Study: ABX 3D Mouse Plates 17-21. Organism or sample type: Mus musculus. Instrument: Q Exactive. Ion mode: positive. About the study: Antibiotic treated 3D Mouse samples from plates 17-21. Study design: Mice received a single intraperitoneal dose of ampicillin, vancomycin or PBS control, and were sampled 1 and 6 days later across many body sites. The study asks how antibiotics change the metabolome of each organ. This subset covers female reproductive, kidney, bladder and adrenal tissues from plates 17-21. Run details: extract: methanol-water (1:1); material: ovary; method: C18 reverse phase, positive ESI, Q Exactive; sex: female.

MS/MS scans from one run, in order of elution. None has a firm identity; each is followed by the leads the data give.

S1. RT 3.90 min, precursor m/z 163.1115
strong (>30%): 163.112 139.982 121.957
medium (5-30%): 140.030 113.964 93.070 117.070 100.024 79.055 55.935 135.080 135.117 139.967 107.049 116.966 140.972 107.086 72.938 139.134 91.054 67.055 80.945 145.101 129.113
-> Composition C11H15O+; not identified further. This scan alone may not settle the call.

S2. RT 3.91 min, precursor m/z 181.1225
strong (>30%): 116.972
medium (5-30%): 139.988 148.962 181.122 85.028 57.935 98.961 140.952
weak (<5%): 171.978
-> Tentative composition C11H17O2+. This ion alone may not settle the call. Much of the strong signal is not assigned to this ion.

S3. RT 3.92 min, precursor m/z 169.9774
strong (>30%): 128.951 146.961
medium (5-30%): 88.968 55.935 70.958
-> Reads as inorganic or metal-containing ion.

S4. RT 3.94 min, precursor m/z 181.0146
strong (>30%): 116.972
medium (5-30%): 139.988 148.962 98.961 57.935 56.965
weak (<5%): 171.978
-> Reads as inorganic or metal-containing ion.

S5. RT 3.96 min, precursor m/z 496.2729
strong (>30%): 335.237 [C24H31O+ (loss of C2H11NO5S)] 126.022 [C2H8NO3S+]
medium (5-30%): 460.253 [C26H38NO4S+ (loss of 2 H2O)] 353.247 [C24H33O2+ (loss of C2H9NO4S)] 317.227 [C24H29+ (loss of C2H13NO6S)] 227.143 [C16H19O+] 235.149 [C18H19+] 336.240 478.263 [C26H40NO5S+ (loss of H2O)] 199.149 [C15H19+] 496.273 [precursor] 209.131 109.101 [C8H13+] 80.948 72.044 [C3H6NO+]
-> Tentatively 7-oxo-taurodeoxycholate, CC(CCC(=O)NCCS(=O)(=O)O)C1CCC2C3C(=O)CC4CC(O)CCC4(C)C3CC(O)C12C or a related isomer (C26H43NO7S, [M+H-H2O]+).
Possible structures (probability): 0.28 7-oxo-taurodeoxycholate, CC(CCC(=O)NCCS(=O)(=O)O)C1CCC2C3C(=O)CC4CC(O)CCC4(C)C3CC(O)C12C as [M+H-H2O]+; 0.09 CC(CCC(=O)NCCS(=O)(=O)O)C1CCC2C3=CCC4CC(O)CCC4(C)C3CC(=O)C21C as [M+H]+ (in silico); 0.63 other

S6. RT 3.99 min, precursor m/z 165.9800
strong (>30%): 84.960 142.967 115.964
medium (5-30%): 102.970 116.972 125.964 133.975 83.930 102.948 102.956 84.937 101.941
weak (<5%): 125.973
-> Reads as inorganic or metal-containing ion.

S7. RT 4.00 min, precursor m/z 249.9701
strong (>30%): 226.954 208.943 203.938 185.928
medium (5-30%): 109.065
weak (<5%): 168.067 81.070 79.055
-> Reads as inorganic or metal-containing ion.

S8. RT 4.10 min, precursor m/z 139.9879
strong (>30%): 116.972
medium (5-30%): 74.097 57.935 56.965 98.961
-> Reads as inorganic or metal-containing ion.

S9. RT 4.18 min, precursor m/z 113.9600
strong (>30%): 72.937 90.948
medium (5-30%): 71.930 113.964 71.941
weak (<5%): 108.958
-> Reads as inorganic or metal-containing ion.

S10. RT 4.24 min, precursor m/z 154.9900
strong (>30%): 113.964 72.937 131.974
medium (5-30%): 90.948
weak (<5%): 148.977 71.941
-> Reads as inorganic or metal-containing ion.

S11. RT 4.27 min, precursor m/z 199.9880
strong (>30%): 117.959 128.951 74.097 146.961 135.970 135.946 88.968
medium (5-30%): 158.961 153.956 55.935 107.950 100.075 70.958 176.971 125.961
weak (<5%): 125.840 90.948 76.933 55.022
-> Reads as inorganic or metal-containing ion.

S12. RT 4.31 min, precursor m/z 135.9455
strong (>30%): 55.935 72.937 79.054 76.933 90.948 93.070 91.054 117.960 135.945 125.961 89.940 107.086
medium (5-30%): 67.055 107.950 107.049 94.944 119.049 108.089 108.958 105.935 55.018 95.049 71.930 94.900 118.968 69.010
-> Likely iron adduct ion: FeCH4O4+.

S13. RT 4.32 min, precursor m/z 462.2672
strong (>30%): 126.022 [C2H8NO3S+] 337.252 [C24H33O+ (loss of C2H7NO3S)] 462.267 [precursor] 319.242 [C24H31+ (loss of C2H9NO4S)] 209.133 [C16H17+] 227.143 [C16H19O+]
medium (5-30%): 208.064 [C7H14NO4S+] 199.148 [C15H19+] 159.117 [C12H15+] 213.164 [C16H21+] 185.132 [C14H17+] 227.179 [C17H23+] 107.085 [C8H11+] 157.101 [C12H13+] 145.101 [C11H13+] 211.148 [C16H19+] 81.070 [C6H9+] 241.195 [C18H25+] 95.086 [C7H11+] 119.086 [C9H11+] 147.117 [C11H15+] 131.086 [C10H11+] 105.070 [C8H9+] 133.101 [C10H13+] 183.117 [C14H15+] 338.256 171.117 [C13H15+] 223.148 [C17H19+]
-> Tentative composition C26H40NO4S+.

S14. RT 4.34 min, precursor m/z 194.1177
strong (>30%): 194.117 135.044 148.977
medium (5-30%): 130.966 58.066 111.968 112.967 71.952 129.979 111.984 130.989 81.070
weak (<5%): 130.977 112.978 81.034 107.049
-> Tentatively (4-carboxyphenyl)methyl-trimethylazanium, C[N+](C)(C)Cc1ccc(C(=O)O)cc1 (C11H16NO2, [M]+).

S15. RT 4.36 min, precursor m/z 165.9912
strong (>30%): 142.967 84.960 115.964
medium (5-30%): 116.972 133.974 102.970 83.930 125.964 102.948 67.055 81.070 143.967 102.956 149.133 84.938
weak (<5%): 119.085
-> Reads as inorganic or metal-containing ion.

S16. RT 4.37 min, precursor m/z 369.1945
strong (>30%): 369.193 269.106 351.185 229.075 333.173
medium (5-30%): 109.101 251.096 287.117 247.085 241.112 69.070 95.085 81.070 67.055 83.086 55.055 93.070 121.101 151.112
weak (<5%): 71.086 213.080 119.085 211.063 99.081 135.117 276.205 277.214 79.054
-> Mass differences fit H2O to 351.185, 2 H2O to 333.173. Small ions: 151.112 C10H15O+, 135.117 C10H15+, 121.101 C9H13+, 119.085 C9H11+, 109.101 C8H13+, 99.081 C6H11O+, 95.085 C7H11+, 93.070 C7H9+, 83.086 C6H11+, 81.070 C6H9+, 79.054 C6H7+, 71.086 C5H11+, 69.070 C5H9+, 67.055 C5H7+, 55.055 C4H7+. Ranked ion formulas (unconfirmed): C17H29N4O3S+ (score 0.43, explains 100%); C16H35O5P2+ (score 0.20, explains 100%).

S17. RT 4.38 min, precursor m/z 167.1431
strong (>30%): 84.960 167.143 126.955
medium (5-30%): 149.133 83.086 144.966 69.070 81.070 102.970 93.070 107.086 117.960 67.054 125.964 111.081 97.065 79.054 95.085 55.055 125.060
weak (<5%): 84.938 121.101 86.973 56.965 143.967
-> Composition C11H19O+; not identified further. Much of the strong signal is not assigned to this ion.

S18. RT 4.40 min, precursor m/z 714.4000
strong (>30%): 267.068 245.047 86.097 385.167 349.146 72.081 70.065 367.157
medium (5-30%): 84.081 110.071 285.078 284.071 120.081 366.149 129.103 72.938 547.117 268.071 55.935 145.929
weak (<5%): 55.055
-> Small ions: 129.103 C6H13N2O+, 120.081 C8H10N+, 110.071 C5H8N3+, 86.097 C5H12N+, 84.081 C5H10N+, 72.081 C4H10N+, 70.065 C4H8N+.

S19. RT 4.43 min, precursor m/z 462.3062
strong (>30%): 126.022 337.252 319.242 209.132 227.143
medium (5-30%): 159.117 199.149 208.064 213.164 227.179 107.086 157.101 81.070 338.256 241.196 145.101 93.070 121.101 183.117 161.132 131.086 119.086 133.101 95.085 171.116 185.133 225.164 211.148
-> Small ions: 171.116 C13H15+, 161.132 C12H17+, 159.117 C12H15+, 157.101 C12H13+, 145.101 C11H13+, 133.101 C10H13+, 131.086 C10H11+, 121.101 C9H13+, 119.086 C9H11+, 107.086 C8H11+, 95.085 C7H11+, 93.070 C7H9+, 81.070 C6H9+.
